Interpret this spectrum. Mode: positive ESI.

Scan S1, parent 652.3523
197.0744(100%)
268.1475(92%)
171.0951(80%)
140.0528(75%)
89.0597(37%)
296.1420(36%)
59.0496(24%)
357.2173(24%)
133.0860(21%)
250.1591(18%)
By mass alone: 133.0860 C6H13O3+, 89.0597 C4H9O2+, 59.0496 C3H7O+. Often a marker: 133.0860 (polyethylene glycol unit), 89.0597 (polyethylene glycol unit); isomers are possible. Observed at 364 s.

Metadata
Organism or sample type: Homo sapiens
Mass spectrometer: Q Exactive
Method: C18 RP UHPLC positive, Q Exactive
Material: stool
Treatment: stored dry (no buffer)
Dataset: Neurogerm Core buffer-stored samples.
MassIVE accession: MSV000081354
